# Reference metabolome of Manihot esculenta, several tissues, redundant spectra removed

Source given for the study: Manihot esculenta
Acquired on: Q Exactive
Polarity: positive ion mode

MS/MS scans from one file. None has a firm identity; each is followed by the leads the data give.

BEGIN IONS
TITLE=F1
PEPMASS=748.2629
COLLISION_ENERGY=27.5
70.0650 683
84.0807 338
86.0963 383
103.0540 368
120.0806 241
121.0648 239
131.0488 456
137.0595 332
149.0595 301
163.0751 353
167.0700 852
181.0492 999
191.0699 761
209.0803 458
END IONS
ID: Small ions: 121.0648 C8H9O+, 120.0806 C8H10N+, 103.0540 C8H7+, 86.0963 C5H12N+, 84.0807 C5H10N+, 70.0650 C4H8N+. Possible markers: 120.0806 (phenylalanine immonium), 86.0963 (leucine or isoleucine immonium), 84.0807 (lysine or pipecolate immonium).

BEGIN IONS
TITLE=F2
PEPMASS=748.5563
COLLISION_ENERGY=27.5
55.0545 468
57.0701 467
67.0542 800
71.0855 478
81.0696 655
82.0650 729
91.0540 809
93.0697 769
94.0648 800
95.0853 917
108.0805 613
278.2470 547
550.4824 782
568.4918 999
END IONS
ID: Losses from the precursor: C6H12O6 to 568.4918. Ranked ion formulas (unconfirmed): C40H78NO11+ (100% of fragment height). If C40H78NO11+: peaks explained: 568.4918 C34H66NO5+, 550.4824 C34H64NO4+, 278.2470 C18H32NO+, 108.0805 C7H10N+, 95.0853 C7H11+, 94.0648 C6H8N+, 93.0697 C7H9+, 91.0540 C7H7+, 82.0650 C5H8N+, 81.0696 C6H9+, 71.0855 C5H11+, 67.0542 C5H7+, 57.0701 C4H9+, 55.0545 C4H7+.

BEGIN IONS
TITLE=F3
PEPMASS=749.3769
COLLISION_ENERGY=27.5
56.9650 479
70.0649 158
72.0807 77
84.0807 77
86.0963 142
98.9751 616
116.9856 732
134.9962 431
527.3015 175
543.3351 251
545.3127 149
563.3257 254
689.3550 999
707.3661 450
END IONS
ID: Losses from the precursor: C2H2O to 707.3661, C2H4O2 to 689.3550. Small ions: 86.0963 C5H12N+, 84.0807 C5H10N+, 72.0807 C4H10N+, 70.0649 C4H8N+. Possible markers: 70.0649 (proline immonium).

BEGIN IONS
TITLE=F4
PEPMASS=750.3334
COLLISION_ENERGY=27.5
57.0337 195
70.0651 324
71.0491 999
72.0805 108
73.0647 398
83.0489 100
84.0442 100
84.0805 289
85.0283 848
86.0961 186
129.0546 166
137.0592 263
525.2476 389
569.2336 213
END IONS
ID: Tentative composition C37H52NO15+. Confidence 0.58.
Fragment ions: m/z 57.0337 C3H5O+ | m/z 71.0491 C4H7O+ | m/z 73.0647 C4H9O+ | m/z 83.0489 C5H7O+ | m/z 85.0283 C4H5O2+ | m/z 129.0546 C6H9O3+ | m/z 137.0592 C8H9O2+ | m/z 525.2476 C30H37O8+

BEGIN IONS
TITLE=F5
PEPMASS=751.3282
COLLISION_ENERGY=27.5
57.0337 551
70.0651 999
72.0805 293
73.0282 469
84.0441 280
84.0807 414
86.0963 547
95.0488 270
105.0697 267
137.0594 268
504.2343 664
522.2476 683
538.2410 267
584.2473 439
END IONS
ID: Small ions: 105.0697 C8H9+, 95.0488 C6H7O+, 86.0963 C5H12N+, 84.0807 C5H10N+, 84.0441 C4H6NO+, 73.0282 C3H5O2+, 72.0805 C4H10N+, 70.0651 C4H8N+, 57.0337 C3H5O+. Possible markers: 86.0963 (leucine or isoleucine immonium), 84.0807 (lysine or pipecolate immonium), 84.0441 (glutamate or glutamine fragment). Ranked ion formulas (unconfirmed): C36H51N2O15+ (100% of fragment height).

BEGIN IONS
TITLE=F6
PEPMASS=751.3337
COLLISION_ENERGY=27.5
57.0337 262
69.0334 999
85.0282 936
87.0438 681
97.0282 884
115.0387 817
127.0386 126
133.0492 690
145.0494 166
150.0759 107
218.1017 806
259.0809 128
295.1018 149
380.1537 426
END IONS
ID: Small ions: 150.0759 C5H12NO4+, 145.0494 C6H9O4+, 127.0386 C6H7O3+, 115.0387 C5H7O3+, 97.0282 C5H5O2+, 87.0438 C4H7O2+, 85.0282 C4H5O2+, 69.0334 C4H5O+, 57.0337 C3H5O+. Ranked ion formulas (unconfirmed): C29H55N2O20+ (100% of fragment height).

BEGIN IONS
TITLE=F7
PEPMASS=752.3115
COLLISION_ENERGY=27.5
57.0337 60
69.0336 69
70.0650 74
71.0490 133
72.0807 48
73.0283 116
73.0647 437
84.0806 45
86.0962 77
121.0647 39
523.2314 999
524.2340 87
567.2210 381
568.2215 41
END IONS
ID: Tentative composition C36H50NO16+. Confidence 0.51.
Fragment ions: m/z 57.0337 C3H5O+ | m/z 69.0336 C4H5O+ | m/z 71.0490 C4H7O+ | m/z 73.0283 C3H5O2+ | m/z 73.0647 C4H9O+ | m/z 523.2314 C30H35O8+

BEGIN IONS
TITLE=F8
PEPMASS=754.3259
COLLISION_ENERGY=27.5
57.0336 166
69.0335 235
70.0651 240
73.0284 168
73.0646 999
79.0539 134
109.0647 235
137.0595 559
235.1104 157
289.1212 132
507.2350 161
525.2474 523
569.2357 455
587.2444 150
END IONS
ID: Small ions: 109.0647 C7H9O+, 79.0539 C6H7+, 73.0646 C4H9O+, 73.0284 C3H5O2+, 70.0651 C4H8N+, 69.0335 C4H5O+, 57.0336 C3H5O+. Possible markers: 70.0651 (proline immonium).

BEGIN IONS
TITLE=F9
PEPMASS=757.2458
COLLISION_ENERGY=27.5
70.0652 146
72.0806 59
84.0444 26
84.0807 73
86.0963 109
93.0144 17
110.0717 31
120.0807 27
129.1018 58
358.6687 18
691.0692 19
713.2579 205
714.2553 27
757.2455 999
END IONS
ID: Small ions: 129.1018 C6H13N2O+, 120.0807 C8H10N+, 86.0963 C5H12N+, 84.0807 C5H10N+, 84.0444 C4H6NO+, 72.0806 C4H10N+, 70.0652 C4H8N+. Possible markers: 86.0963 (leucine or isoleucine immonium), 84.0807 (lysine or pipecolate immonium), 70.0652 (proline immonium).

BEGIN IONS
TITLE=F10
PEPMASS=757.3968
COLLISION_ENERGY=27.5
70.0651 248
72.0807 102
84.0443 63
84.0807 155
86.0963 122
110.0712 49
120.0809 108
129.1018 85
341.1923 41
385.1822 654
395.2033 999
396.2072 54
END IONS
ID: Small ions: 129.1018 C6H13N2O+, 120.0809 C8H10N+, 86.0963 C5H12N+, 84.0807 C5H10N+, 84.0443 C4H6NO+, 72.0807 C4H10N+, 70.0651 C4H8N+. Possible markers: 84.0807 (lysine or pipecolate immonium), 70.0651 (proline immonium). Ranked ion formulas (unconfirmed): C34H57N6O13+ (95% of fragment height).

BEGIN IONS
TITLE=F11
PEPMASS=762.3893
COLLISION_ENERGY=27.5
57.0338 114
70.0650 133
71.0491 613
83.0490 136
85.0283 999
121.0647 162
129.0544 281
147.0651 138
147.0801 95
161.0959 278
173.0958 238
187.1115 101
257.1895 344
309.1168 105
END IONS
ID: Tentative composition C36H60NO16+. Confidence 0.81.
Fragment ions: m/z 57.0338 C3H5O+ | m/z 71.0491 C4H7O+ | m/z 83.0490 C5H7O+ | m/z 85.0283 C4H5O2+ | m/z 121.0647 C8H9O+ | m/z 129.0544 C6H9O3+ | m/z 147.0651 C6H11O4+ | m/z 147.0801 C10H11O+ | m/z 161.0959 C11H13O+ | m/z 173.0958 C12H13O+ | m/z 187.1115 C13H15O+ | m/z 257.1895 C18H25O+ | m/z 309.1168 C12H21O9+

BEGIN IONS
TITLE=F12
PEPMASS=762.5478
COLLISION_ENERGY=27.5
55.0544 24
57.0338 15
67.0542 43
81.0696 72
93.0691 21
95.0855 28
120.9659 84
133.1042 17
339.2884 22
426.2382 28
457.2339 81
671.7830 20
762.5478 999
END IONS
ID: Small ions: 95.0855 C7H11+, 93.0691 C7H9+, 81.0696 C6H9+, 67.0542 C5H7+, 57.0338 C3H5O+, 55.0544 C4H7+.

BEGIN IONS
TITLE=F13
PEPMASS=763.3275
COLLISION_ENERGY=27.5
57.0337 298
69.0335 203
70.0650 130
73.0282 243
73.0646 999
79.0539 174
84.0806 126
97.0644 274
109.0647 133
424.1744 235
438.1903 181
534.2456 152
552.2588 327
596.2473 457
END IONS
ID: Tentative composition C37H51N2O15+. Confidence 0.58.
Fragment ions: m/z 57.0337 C3H5O+ | m/z 69.0335 C4H5O+ | m/z 70.0650 C4H8N+ | m/z 73.0282 C3H5O2+ | m/z 73.0646 C4H9O+ | m/z 79.0539 C6H7+ | m/z 84.0806 C5H10N+ | m/z 97.0644 C6H9O+ | m/z 109.0647 C7H9O+ | m/z 424.1744 C24H26NO6+ | m/z 438.1903 C25H28NO6+ | m/z 552.2588 C31H38NO8+ | m/z 596.2473 C32H38NO10+

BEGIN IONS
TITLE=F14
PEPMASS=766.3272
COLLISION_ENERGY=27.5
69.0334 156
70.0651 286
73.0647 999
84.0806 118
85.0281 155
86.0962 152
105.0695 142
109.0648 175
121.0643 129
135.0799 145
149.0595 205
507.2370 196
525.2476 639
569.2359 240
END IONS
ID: Small ions: 135.0799 C9H11O+, 121.0643 C8H9O+, 109.0648 C7H9O+, 105.0695 C8H9+, 86.0962 C5H12N+, 85.0281 C4H5O2+, 84.0806 C5H10N+, 73.0647 C4H9O+, 70.0651 C4H8N+, 69.0334 C4H5O+. Possible markers: 86.0962 (leucine or isoleucine immonium), 70.0651 (proline immonium).

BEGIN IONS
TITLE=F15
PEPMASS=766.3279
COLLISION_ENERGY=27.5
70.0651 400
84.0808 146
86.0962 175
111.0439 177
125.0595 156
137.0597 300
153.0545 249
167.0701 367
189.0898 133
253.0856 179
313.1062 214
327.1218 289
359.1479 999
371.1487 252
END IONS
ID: Tentative composition C37H52NO16+. Confidence 0.89.
Fragment ions: m/z 111.0439 C6H7O2+ | m/z 125.0595 C7H9O2+ | m/z 137.0597 C8H9O2+ | m/z 153.0545 C8H9O3+ | m/z 167.0701 C9H11O3+ | m/z 189.0898 C12H13O2+ | m/z 253.0856 C16H13O3+ | m/z 313.1062 C18H17O5+ | m/z 327.1218 C19H19O5+ | m/z 359.1479 C20H23O6+ | m/z 371.1487 C21H23O6+
